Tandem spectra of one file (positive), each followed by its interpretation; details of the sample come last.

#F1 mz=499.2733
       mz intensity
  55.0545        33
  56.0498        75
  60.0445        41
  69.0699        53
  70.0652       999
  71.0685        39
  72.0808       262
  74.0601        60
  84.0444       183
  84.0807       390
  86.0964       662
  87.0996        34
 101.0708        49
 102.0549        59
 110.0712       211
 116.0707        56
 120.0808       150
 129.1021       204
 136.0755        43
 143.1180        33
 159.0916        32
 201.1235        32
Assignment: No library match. No formula scored well. Low-mass fragments fit 129.1021 C6H13N2O+, 120.0808 C8H10N+, 116.0707 C5H10NO2+, 110.0712 C5H8N3+, 102.0549 C4H8NO2+, 86.0964 C5H12N+, 84.0807 C5H10N+, 84.0444 C4H6NO+, 74.0601 C3H8NO+, 72.0808 C4H10N+, 70.0652 C4H8N+, 69.0699 C5H9+, 56.0498 C3H6N+. Often a marker: 110.0712 (histidine immonium), 86.0964 (leucine or isoleucine immonium), 84.0807 (lysine or pipecolate immonium); isomers are possible. tR 2.5 min.

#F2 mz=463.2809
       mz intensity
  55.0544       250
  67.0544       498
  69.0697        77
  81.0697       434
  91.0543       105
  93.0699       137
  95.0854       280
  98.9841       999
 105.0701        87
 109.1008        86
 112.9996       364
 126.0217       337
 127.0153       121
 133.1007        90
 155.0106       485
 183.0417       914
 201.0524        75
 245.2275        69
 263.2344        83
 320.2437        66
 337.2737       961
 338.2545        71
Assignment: [M+H]+ of C23H43O7P; a weak lead is CCCCCC=CCC=CCCCCCCCC(=O)OCC(O)COP(=O)(O)OCC or something close to it. Class: Glycerophospholipids. Estimated probability 0.59. tR 5.4 min.
Candidates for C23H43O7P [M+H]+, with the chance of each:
- CCCCCC=CCC=CCCCCCCCC(=O)OCC(O)COP(=O)(O)OCC: 59%
- CCCCCC=CCC=CCCCCCCCC(=O)OC(CO)COP(=O)(O)OCC (in silico): 3%
- other: 38%
Fragment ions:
- 55.0544 C4H7+
- 67.0544 C5H7+
- 69.0697 C5H9+
- 81.0697 C6H9+
- 91.0543 C7H7+
- 93.0699 C7H9+
- 95.0854 C7H11+
- 98.9841 H4O4P+
- 105.0701 C8H9+
- 109.1008 C8H13+
- 112.9996 CH6O4P+
- 127.0153 C2H8O4P+
- 133.1007 C10H13+
- 155.0106 C3H8O5P+
- 183.0417 C5H12O5P+
- 201.0524 C5H14O6P+
- 337.2737 C21H37O3+ (C2H7O4P lost)

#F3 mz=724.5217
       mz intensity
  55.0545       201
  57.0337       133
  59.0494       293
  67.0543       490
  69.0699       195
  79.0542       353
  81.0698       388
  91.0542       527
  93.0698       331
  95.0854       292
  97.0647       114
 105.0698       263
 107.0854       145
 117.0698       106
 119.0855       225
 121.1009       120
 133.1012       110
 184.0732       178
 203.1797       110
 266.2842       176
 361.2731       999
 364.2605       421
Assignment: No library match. No formula scored well. Low-mass fragments fit 133.1012 C10H13+, 121.1009 C9H13+, 119.0855 C9H11+, 117.0698 C9H9+, 107.0854 C8H11+, 105.0698 C8H9+, 97.0647 C6H9O+, 95.0854 C7H11+, 93.0698 C7H9+, 91.0542 C7H7+, 81.0698 C6H9+, 79.0542 C6H7+, 69.0699 C5H9+, 67.0543 C5H7+, 59.0494 C3H7O+, 57.0337 C3H5O+, 55.0545 C4H7+. Often a marker: 91.0542 (benzyl or tropylium); isomers are possible. tR 3.7 min.

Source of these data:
Source: Mus musculus
Instrument: Q Exactive
Preparation in this study: Tissue extracted with aqueous and organic solvents, reverse phase C8 LC, Q Exactive positive mode data dependent MS2, sulfadimethoxine and sulfachloropyridazine internal standards.
Health: healthy
Material: small intestine tissue
Distance from anus: 35 cm
Treatment: uninfected control
Time: 12 days post infection
Method: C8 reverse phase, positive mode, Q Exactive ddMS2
Setting: jejunum
Study: Mice GIMap Small-Intestine Positive
